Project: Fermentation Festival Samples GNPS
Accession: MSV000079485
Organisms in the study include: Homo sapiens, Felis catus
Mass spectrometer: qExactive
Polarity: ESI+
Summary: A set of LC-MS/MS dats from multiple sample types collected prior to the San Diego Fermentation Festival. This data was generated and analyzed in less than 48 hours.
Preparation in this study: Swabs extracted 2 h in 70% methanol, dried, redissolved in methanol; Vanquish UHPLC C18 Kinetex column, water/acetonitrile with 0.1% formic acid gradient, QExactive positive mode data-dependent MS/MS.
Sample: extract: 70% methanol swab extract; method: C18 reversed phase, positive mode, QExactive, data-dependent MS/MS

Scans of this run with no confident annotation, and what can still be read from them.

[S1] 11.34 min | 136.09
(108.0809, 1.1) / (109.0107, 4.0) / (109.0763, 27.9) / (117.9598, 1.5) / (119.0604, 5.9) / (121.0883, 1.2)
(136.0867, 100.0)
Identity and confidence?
Not annotated.

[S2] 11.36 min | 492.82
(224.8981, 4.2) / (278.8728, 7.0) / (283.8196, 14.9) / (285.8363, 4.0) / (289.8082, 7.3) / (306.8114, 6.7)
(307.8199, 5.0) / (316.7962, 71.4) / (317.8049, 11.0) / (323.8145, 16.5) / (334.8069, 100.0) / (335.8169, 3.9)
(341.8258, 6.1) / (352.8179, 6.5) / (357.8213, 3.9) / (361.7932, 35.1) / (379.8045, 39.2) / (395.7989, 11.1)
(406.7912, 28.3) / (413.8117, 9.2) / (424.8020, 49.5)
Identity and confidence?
Likely inorganic or metal-containing ion. Confidence 0.80.

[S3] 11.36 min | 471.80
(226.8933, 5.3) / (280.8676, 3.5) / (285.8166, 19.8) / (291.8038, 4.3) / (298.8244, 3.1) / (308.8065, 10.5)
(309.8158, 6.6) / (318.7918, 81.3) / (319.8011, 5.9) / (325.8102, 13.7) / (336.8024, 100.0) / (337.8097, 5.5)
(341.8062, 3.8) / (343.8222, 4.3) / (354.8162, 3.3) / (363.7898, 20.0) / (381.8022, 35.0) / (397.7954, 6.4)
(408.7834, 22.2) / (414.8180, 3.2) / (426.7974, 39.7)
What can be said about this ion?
Likely inorganic or metal-containing ion. Confidence 0.80.

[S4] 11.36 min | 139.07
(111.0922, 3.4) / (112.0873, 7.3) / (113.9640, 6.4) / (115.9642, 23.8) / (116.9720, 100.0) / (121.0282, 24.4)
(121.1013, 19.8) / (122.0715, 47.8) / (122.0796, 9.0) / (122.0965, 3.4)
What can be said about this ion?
Not annotated.

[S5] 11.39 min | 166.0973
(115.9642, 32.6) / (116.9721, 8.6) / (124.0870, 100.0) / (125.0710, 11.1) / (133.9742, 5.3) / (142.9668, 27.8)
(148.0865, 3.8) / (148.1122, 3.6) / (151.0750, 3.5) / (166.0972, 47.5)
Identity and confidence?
Small ions: 125.0710 C6H9N2O+, 124.0870 C6H10N3+.

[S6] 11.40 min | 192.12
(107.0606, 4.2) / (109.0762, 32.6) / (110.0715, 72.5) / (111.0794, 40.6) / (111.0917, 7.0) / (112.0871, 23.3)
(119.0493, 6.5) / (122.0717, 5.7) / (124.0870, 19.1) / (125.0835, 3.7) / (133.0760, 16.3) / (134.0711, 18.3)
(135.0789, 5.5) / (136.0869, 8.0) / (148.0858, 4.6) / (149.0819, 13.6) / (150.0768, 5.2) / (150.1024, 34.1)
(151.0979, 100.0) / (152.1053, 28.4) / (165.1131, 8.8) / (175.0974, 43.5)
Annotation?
Small ions: 111.0917 C6H11N2+.

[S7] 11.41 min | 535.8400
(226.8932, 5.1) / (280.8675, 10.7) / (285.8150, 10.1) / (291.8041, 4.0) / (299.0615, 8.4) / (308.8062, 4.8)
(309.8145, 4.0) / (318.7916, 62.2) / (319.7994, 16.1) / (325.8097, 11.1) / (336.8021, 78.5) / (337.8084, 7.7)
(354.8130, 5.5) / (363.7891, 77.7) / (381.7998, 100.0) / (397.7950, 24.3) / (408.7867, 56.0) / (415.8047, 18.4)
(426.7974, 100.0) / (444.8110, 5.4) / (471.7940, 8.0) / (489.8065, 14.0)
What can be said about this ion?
Likely inorganic or metal-containing ion. Confidence 0.80.

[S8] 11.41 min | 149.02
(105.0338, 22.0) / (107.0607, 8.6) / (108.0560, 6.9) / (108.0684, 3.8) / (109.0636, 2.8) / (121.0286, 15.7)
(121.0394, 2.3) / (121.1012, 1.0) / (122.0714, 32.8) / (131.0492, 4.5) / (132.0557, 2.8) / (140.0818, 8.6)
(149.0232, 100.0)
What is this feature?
No confident match or formula.

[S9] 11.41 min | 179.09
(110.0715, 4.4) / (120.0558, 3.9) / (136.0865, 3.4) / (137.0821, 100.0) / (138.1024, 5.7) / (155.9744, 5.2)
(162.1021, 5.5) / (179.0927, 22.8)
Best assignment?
Small ions: 137.0821 C6H9N4+.

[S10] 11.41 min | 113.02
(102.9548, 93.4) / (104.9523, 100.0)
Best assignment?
Likely inorganic or metal-containing ion. A better scan would help confirm this. Confidence 0.70.

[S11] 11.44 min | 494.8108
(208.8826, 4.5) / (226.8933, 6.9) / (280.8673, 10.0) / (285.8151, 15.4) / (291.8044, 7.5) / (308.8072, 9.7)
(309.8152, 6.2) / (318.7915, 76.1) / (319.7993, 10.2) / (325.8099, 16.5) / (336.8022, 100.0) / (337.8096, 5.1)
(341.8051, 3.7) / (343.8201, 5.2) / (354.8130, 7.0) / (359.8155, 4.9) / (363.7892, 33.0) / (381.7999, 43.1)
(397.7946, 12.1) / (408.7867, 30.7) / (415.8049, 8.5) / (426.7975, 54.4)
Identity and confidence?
Likely inorganic or metal-containing ion. Confidence 0.80.

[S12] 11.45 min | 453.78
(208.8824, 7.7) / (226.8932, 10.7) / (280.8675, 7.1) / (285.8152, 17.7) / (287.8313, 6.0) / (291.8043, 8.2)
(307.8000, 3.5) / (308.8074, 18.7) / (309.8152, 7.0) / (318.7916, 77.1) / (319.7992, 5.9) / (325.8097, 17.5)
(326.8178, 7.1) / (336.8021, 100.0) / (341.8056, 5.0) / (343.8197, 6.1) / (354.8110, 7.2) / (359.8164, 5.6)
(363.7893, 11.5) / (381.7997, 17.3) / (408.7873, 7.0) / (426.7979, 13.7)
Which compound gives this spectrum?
Likely inorganic or metal-containing ion. Confidence 0.80.

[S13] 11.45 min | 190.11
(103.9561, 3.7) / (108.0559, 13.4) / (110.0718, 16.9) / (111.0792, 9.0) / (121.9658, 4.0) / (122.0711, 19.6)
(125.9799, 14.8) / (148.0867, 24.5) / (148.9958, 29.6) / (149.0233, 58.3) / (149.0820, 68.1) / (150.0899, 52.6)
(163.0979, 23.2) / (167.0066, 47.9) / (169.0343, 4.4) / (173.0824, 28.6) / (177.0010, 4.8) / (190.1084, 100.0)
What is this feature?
Small ions: 173.0824 C9H9N4+, 163.0979 C8H11N4+, 149.0820 C7H9N4+, 148.0867 C8H10N3+, 122.0711 C6H8N3+, 108.0559 C5H6N3+.

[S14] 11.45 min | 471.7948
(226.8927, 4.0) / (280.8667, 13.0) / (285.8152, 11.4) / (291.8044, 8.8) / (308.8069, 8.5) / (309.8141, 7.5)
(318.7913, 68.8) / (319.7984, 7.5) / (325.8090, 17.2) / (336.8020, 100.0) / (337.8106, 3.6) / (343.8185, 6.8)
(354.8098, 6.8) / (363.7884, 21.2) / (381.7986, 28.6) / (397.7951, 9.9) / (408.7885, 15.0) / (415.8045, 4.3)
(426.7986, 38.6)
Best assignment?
Likely inorganic or metal-containing ion. Confidence 0.80.

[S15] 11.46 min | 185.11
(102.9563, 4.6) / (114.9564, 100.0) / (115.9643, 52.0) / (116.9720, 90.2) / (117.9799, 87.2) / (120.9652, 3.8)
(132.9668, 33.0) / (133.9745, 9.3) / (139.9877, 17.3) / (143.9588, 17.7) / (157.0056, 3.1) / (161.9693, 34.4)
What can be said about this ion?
Likely inorganic or metal-containing ion. Confidence 0.80.
